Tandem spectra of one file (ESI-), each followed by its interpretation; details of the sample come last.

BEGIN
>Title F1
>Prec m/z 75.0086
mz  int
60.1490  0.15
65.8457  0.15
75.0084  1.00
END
Composition C2H3O3-; not identified further. A better scan would help confirm this. It comes off at 266 s. Energy setting: 35.

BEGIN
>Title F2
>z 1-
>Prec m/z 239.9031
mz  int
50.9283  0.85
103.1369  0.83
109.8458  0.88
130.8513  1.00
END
Likely inorganic or metal-containing ion. Estimated probability 0.65. It comes off at 266 s. Energy setting: 35.

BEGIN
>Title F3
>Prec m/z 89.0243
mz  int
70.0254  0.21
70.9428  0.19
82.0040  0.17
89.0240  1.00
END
Best ion formula, uncertain: C3H5O3-. A better scan would help confirm this. It comes off at 269 s. Energy setting: 35.

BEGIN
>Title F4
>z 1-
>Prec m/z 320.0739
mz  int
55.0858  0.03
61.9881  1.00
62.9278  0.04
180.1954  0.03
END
Formula candidates: C10H14N3O9-, score 0.87. It comes off at 269 s. Energy setting: 35.

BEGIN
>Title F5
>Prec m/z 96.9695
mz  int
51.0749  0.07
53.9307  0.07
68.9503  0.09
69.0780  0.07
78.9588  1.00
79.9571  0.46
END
Likely inorganic or metal-containing ion. Estimated probability 0.65. The spectrum may be mixed. It comes off at 270 s. Energy setting: 35.

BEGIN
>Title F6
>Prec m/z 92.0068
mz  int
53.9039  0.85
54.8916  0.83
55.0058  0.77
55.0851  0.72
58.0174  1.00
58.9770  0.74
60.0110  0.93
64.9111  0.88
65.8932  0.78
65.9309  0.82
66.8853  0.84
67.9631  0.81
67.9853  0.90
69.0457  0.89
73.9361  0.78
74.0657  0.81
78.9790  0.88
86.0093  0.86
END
Likely inorganic or metal-containing ion. Estimated probability 0.65. It comes off at 271 s. Energy setting: 35.

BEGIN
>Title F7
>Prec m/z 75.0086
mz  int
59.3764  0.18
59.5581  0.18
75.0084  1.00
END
Composition C2H3O3-; not identified further. A better scan would help confirm this. It comes off at 271 s. Energy setting: 35.

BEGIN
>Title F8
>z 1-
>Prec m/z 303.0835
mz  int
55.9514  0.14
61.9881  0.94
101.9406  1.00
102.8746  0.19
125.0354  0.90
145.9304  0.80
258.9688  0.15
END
Composition C11H15N2O8-; not identified further. A better scan would help confirm this. Some main peaks are unassigned, so the spectrum may be mixed. It comes off at 272 s. Energy setting: 35.

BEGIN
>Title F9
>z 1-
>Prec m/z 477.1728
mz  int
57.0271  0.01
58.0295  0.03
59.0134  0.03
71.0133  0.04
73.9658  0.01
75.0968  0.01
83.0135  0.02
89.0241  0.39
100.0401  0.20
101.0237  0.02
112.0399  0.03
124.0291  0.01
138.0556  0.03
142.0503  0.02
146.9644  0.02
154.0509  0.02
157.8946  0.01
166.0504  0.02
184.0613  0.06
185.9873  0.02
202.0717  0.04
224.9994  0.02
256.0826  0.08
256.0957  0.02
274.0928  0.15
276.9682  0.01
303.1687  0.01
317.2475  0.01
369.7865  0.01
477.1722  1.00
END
[M-H]- of C19H30N2O12; best candidate, uncertain: (NAG)(anNAM)-None, CC(=O)NC1C(OC2C3COC(O3)C(NC(C)=O)C2OC(C)C(=O)O)OC(CO)C(O)C1O. Estimated probability 0.64. It comes off at 272 s. Energy setting: 35.
Ranked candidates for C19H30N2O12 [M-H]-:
  (NAG)(anNAM)-None, CC(=O)NC1C(OC2C3COC(O3)C(NC(C)=O)C2OC(C)C(=O)O)OC(CO)C(O)C1O, p=64%
  other, p=36%
Annotated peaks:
  58.0295 C2H4NO-
  59.0134 C2H3O2-
  71.0133 C3H3O2-
  83.0135 C4H3O2-
  89.0241 C3H5O3-
  100.0401 C4H6NO2-
  101.0237 C4H5O3-
  112.0399 C5H6NO2-
  138.0556 C7H8NO2-
  142.0503 C6H8NO3-
  154.0509 C7H8NO3-
  166.0504 C8H8NO3-
  184.0613 C8H10NO4-
  202.0717 C8H12NO5-
  256.0826 C11H14NO6-
  274.0928 C11H16NO7-
  477.1722 C19H29N2O12- precursor

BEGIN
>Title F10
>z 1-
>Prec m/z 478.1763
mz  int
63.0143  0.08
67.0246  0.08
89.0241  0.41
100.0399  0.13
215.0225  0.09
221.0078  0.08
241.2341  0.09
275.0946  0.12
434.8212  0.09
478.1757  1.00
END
[M-H]- of C19H30N2O12; a weak lead is (NAG)(anNAM)-None, CC(=O)NC1C(OC2C3COC(O3)C(NC(C)=O)C2OC(C)C(=O)O)OC(CO)C(O)C1O or something close to it. The selected precursor is its M+1 isotope peak. Estimated probability 0.67. It comes off at 273 s. Energy setting: 35.

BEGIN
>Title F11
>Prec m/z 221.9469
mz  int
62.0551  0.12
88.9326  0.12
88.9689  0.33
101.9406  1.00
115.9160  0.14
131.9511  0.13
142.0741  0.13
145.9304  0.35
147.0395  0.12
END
Likely inorganic or metal-containing ion. Estimated probability 0.80. It comes off at 273 s. Energy setting: 35.

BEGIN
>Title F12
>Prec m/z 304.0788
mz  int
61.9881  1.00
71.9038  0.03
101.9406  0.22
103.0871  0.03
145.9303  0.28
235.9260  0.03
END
Formula candidates: C10H14N3O8-, score 0.43. It comes off at 275 s. Energy setting: 35.

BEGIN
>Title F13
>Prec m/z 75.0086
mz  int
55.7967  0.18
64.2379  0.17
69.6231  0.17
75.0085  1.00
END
Composition C2H3O3-; not identified further. A better scan would help confirm this. It comes off at 277 s. Energy setting: 35.

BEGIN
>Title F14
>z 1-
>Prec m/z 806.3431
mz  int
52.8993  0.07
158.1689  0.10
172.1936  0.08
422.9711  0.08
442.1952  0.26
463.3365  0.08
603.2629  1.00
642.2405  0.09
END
Likely formula C32H53N7O17 ([M-H]-, ion C32H52N7O17-). A better scan would help confirm this. Estimated probability 0.86. It comes off at 277 s. Energy setting: 35.
Ranked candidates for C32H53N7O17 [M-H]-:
  CC(=O)NC1C(O)OC(CO)C(O)C1OC(C)C(=O)NC(C)C(=O)NC(CCC(=O)NC(CCCC(N)C(=O)O)C(=O)NC(C)C(=O)NC(C)C(=O)O)C(=O)O, p=43%
  other, p=57%
Annotated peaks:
  603.2629 C24H39N6O12-

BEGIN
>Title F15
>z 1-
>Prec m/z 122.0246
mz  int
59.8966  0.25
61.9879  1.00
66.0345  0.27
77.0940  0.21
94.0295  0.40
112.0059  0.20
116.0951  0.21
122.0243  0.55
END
Best ion formula, uncertain: C6H4NO2-. A better scan would help confirm this. Some main peaks are unassigned, so the spectrum may be mixed. It comes off at 278 s. Energy setting: 35.

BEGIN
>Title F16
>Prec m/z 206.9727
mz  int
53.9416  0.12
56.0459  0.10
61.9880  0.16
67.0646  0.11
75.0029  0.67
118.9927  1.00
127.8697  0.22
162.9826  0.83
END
Likely inorganic or metal-containing ion. A better scan would help confirm this. Estimated probability 0.78. It comes off at 278 s. Energy setting: 35.

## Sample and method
Organism or sample type: Vibrio cholerae
Acquired on: Thermo Fusion Orbitrap
Strain: N16961 background
Material: bacterial cells
Method: rp neg
Sample: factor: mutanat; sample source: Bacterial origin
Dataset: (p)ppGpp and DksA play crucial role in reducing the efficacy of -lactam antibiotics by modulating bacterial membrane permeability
